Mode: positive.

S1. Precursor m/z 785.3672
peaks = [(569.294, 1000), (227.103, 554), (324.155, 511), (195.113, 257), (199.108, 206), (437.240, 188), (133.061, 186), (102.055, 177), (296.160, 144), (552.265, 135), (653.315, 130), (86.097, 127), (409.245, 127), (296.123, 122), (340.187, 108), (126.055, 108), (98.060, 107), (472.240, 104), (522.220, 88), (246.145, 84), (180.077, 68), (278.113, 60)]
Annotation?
Likely formula C33H52N8O14 ([M+H]+, ion C33H53N8O14+). Retention time: 1.8 min.
Peak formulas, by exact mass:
86.097: C5H12N+
98.060: C5H8NO+
102.055: C4H8NO2+
126.055: C6H8NO2+
133.061: C4H9N2O3+
180.077: C8H10N3O2+
195.113: C10H15N2O2+
199.108: C9H15N2O3+
227.103: C10H15N2O4+
246.145: C10H20N3O4+
278.113: C13H16N3O4+
296.123: C11H16N6O4+•
296.160: C12H20N6O3+•
324.155: C15H22N3O5+
340.187: C16H26N3O5+
653.315: C29H45N6O11+ (C4H8N2O3 lost)

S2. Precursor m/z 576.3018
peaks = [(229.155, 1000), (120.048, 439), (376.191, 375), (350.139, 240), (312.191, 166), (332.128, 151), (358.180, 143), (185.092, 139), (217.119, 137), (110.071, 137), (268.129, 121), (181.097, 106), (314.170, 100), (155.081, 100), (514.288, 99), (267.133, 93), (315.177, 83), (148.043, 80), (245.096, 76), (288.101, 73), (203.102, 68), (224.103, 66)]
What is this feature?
By mass alone: 155.081 C7H11N2O2+, 110.071 C5H8N3+. Formula: undetermined. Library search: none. Retention time: 1.7 min.

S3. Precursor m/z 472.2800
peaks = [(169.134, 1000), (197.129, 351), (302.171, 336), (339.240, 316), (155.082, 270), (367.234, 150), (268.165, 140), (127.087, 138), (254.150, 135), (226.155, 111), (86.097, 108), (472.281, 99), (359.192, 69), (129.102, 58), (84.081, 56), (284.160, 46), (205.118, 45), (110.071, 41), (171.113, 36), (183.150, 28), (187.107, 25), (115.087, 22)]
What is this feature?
By mass alone: 169.134 C9H17N2O+, 155.082 C7H11N2O2+, 129.102 C6H13N2O+, 127.087 C6H11N2O+, 86.097 C5H12N+, 84.081 C5H10N+. Formula: undetermined. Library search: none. Retention time: 1.8 min.

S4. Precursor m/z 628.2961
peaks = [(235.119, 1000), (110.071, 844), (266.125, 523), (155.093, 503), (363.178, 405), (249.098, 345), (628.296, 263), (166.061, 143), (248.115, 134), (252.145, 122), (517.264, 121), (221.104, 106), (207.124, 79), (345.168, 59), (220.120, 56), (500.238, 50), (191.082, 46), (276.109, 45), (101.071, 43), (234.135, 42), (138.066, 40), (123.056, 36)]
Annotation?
Likely formula C27H37N11O7 ([M+H]+, ion C27H38N11O7+). Retention time: 1.6 min.
Peak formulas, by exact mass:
101.071: C4H9N2O+
110.071: C5H8N3+
138.066: C6H8N3O+
155.093: C6H11N4O+
166.061: C7H8N3O2+
191.082: C10H11N2O2+
207.124: C10H15N4O+
220.120: C10H14N5O+
221.104: C10H13N4O2+
235.119: C11H15N4O2+
248.115: C11H14N5O2+
249.098: C11H13N4O3+
266.125: C11H16N5O3+
363.178: C16H23N6O4+
500.238: C22H30N9O5+ (C5H8N2O2 lost)
517.264: C22H33N10O5+ (C5H5NO2 lost)
628.296: precursor
Possible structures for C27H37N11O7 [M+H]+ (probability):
NC(=O)CCC1NC(=O)C(Cc2cnc[nH]2)NC(=O)C2CCCN2C(=O)C(CCC(N)=O)NC(=O)C(Cc2cnc[nH]2)NC1=O (in silico) 0.20
none of these 0.80

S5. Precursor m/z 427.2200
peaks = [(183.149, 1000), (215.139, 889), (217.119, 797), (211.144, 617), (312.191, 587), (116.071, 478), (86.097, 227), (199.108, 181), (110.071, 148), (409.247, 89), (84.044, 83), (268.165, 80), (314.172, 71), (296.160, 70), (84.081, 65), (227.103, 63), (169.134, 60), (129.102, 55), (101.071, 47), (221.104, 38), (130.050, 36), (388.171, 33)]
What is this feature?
Ion formula probably C19H31N4O7+. Another ion of the same compound would help confirm this. Retention time: 1.7 min.
Peak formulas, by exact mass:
84.044: C4H6NO+
84.081: C5H10N+
86.097: C5H12N+
101.071: C4H9N2O+
110.071: C5H8N3+
116.071: C5H10NO2+
129.102: C6H13N2O+
169.134: C9H17N2O+
183.149: C10H19N2O+
199.108: C9H15N2O3+
211.144: C11H19N2O2+
215.139: C10H19N2O3+
217.119: C9H17N2O4+
227.103: C10H15N2O4+
268.165: C13H22N3O3+ (C6H9NO4 lost)
296.160: C14H22N3O4+ (C5H9NO3 lost)
312.191: C15H26N3O4+ (C4H5NO3 lost)
314.172: C14H24N3O5+ (C5H7NO2 lost)

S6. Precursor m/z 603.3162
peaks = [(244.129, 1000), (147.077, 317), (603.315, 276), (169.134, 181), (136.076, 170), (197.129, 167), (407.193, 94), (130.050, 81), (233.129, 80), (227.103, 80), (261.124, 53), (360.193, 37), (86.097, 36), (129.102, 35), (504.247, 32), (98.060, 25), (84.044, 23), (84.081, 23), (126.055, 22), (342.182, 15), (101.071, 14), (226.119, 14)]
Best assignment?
Likely CC(C)C(N)C(=O)N1CCCC1C(=O)NC(Cc1ccc(O)cc1)C(=O)N1CCCC1C(=O)NC(CCC(N)=O)C(=O)O or a close isomer (C29H42N6O8, [M+H]+). Retention time: 1.8 min.
Peak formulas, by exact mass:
130.050: C5H8NO3+
136.076: C8H10NO+
147.077: C5H11N2O3+
169.134: C9H17N2O+
197.129: C10H17N2O2+
227.103: C10H15N2O4+
233.129: C13H17N2O2+
244.129: C10H18N3O4+
261.124: C14H17N2O3+
407.193: C19H27N4O6+ (C10H16N2O2 lost)
603.315: precursor
Possible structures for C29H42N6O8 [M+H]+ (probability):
CC(C)C(N)C(=O)N1CCCC1C(=O)NC(Cc1ccc(O)cc1)C(=O)N1CCCC1C(=O)NC(CCC(N)=O)C(=O)O 0.77
none of these 0.23

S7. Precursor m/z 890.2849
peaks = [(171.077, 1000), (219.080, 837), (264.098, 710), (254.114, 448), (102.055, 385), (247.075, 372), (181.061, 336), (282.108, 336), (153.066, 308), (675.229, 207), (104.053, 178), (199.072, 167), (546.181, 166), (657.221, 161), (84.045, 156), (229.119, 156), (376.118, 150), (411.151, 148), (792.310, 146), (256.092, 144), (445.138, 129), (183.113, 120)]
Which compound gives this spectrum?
By mass alone: 171.077 C7H11N2O3+, 153.066 C7H9N2O2+, 102.055 C4H8NO2+, 84.045 C4H6NO+. Commonly read as 84.045 (glutamate or glutamine fragment), though other structures fit. Formula: undetermined. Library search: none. Retention time: 1.9 min.

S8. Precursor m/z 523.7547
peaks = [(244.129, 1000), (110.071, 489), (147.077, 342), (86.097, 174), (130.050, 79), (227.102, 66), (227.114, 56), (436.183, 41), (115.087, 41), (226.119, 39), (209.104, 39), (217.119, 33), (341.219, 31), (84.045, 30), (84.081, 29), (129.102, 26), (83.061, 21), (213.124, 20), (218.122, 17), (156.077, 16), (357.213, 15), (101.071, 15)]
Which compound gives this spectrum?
By mass alone: 147.077 C5H11N2O3+, 130.050 C5H8NO3+, 110.071 C5H8N3+, 86.097 C5H12N+. Commonly read as 110.071 (histidine immonium), 86.097 (leucine or isoleucine immonium), though other structures fit. Formula: undetermined. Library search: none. Retention time: 1.8 min.

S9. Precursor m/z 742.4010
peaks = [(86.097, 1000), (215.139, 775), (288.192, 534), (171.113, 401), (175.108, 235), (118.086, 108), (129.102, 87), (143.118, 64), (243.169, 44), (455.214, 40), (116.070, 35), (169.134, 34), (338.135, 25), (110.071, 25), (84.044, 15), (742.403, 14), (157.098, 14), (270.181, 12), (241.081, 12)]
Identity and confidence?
By mass alone: 171.113 C8H15N2O2+, 143.118 C7H15N2O+, 129.102 C6H13N2O+, 118.086 C5H12NO2+, 86.097 C5H12N+. Commonly read as 86.097 (leucine or isoleucine immonium), though other structures fit. Formula: undetermined. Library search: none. Retention time: 1.7 min.

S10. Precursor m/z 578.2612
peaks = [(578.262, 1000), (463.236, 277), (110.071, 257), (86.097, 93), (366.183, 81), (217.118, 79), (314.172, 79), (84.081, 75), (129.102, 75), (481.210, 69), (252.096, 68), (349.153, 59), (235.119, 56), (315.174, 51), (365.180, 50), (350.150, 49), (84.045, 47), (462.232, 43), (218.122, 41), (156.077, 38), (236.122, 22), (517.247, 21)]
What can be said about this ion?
By mass alone: 156.077 C6H10N3O2+, 129.102 C6H13N2O+, 110.071 C5H8N3+, 86.097 C5H12N+, 84.081 C5H10N+, 84.045 C4H6NO+. Commonly read as 110.071 (histidine immonium), 86.097 (leucine or isoleucine immonium), 84.081 (lysine or pipecolate immonium), though other structures fit. Formula: undetermined. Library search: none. Retention time: 1.8 min.

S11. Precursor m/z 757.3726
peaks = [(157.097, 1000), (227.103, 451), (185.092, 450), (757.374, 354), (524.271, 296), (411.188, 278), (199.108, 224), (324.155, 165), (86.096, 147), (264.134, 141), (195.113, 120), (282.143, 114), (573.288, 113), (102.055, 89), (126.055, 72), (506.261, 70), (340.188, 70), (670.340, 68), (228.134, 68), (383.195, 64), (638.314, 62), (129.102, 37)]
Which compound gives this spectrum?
Likely formula C32H52N8O13 ([M+H]+, ion C32H53N8O13+). Retention time: 1.8 min.
Peak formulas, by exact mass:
86.096: C5H12N+
102.055: C4H8NO2+
126.055: C6H8NO2+
157.097: C7H13N2O2+
185.092: C8H13N2O3+
195.113: C10H15N2O2+
199.108: C9H15N2O3+
227.103: C10H15N2O4+
228.134: C10H18N3O3+
264.134: C13H18N3O3+
324.155: C15H22N3O5+
383.195: C18H23N8O2+
573.288: C24H41N6O10+ (C8H12N2O3 lost)
638.314: C28H44N7O10+ (C4H9NO3 lost)
670.340: C29H48N7O11+ (C3H5NO2 lost)
757.374: precursor

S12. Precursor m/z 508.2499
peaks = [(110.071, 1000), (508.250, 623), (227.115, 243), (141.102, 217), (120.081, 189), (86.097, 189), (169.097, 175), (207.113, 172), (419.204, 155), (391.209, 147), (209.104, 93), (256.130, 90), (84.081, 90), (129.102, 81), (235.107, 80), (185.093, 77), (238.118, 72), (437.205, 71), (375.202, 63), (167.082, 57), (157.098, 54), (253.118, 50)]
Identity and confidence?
Ion formula probably C22H34N7O7+. A better scan would help confirm this. Retention time: 1.7 min.
Peak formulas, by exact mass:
84.081: C5H10N+
86.097: C5H12N+
110.071: C5H8N3+
120.081: C8H10N+
129.102: C6H13N2O+
141.102: C7H13N2O+
157.098: C7H13N2O2+
167.082: C8H11N2O2+
169.097: C8H13N2O2+
185.093: C8H13N2O3+
207.113: C11H15N2O2+
209.104: C9H13N4O2+
227.115: C9H15N4O3+
235.107: C12H15N2O3+
238.118: C11H16N3O3+
391.209: C18H27N6O4+ (C4H7NO3 lost)
419.204: C19H27N6O5+ (C3H7NO2 lost)
437.205: C20H29N4O7+ (C2H5N3 lost)
508.250: precursor
Possible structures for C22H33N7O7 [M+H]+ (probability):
CCC(C)C(NC(=O)CNC(=O)C1CCC(=O)N1)C(=O)NC(Cc1cnc[nH]1)C(=O)NC(C)C(=O)O (in silico) 0.11
none of these 0.89

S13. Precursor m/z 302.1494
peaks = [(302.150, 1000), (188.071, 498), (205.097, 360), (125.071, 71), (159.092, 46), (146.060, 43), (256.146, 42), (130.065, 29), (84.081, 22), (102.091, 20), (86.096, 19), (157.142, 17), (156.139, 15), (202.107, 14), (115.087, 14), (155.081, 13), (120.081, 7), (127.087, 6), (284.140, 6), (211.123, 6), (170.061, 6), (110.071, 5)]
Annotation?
Tentatively prolyltryptophan, O=C(O)C(Cc1c[nH]c2ccccc12)NC(=O)C1CCCN1 or a related isomer (C16H19N3O3, [M+H]+). Likely class: Carboxylic acids and derivatives. Retention time: 1.8 min.
Peak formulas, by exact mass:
84.081: C5H10N+
102.091: C5H12NO+
125.071: C6H9N2O+ (C10H11NO2 lost)
130.065: C9H8N+ (C7H12N2O3 lost)
146.060: C9H8NO+ (C7H12N2O2 lost)
159.092: C10H11N2+ (C6H9NO3 lost)
188.071: C11H10NO2+ (C5H10N2O lost)
205.097: C11H13N2O2+ (C5H7NO lost)
256.146: C15H18N3O+ (CH2O2 lost)
302.150: precursor
Possible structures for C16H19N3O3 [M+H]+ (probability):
prolyltryptophan, O=C(O)C(Cc1c[nH]c2ccccc12)NC(=O)C1CCCN1 0.70
none of these 0.30

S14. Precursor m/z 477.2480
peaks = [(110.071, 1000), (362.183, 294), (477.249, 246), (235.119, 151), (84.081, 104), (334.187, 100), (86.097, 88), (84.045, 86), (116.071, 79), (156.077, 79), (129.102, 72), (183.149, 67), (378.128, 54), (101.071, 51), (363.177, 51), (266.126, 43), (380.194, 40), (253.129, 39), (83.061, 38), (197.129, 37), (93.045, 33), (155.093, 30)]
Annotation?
By mass alone: 156.077 C6H10N3O2+, 129.102 C6H13N2O+, 116.071 C5H10NO2+, 110.071 C5H8N3+, 101.071 C4H9N2O+, 86.097 C5H12N+, 84.081 C5H10N+, 84.045 C4H6NO+. Commonly read as 110.071 (histidine immonium), though other structures fit. Formula: undetermined. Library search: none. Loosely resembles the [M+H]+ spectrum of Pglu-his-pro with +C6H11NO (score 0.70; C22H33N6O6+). Retention time: 1.8 min.

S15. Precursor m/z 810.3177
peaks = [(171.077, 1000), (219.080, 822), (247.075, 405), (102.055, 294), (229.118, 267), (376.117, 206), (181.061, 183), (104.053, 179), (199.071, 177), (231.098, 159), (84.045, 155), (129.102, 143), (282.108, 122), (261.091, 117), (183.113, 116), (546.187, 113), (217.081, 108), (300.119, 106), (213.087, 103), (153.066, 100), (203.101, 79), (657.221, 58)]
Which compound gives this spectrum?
Ion formula probably C31H52N7O16S+. Retention time: 1.9 min.
Peak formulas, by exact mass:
84.045: C4H6NO+
102.055: C4H8NO2+
104.053: C4H10NS+
129.102: C6H13N2O+
153.066: C7H9N2O2+
171.077: C7H11N2O3+
181.061: C8H9N2O3+
183.113: C9H15N2O2+
199.071: C8H11N2O4+
213.087: C9H13N2O4+
217.081: C8H13N2O5+
229.118: C10H17N2O4+
231.098: C9H15N2O5+
300.119: C12H18N3O6+
Possible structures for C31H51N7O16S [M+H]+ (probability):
CSCCC(NC(=O)C(N)CC(=O)O)C(=O)NC(CCC(=O)O)C(=O)NC(CO)C(=O)NC(C(=O)NC(CCC(=O)O)C(=O)NC(C(=O)O)C(C)C)C(C)O (in silico) 0.12
none of these 0.88

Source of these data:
Source: Bacillus subtilis
Instrument: Q Exactive
Medium: LB
Study: Bacilus subtilis fungus interaction II
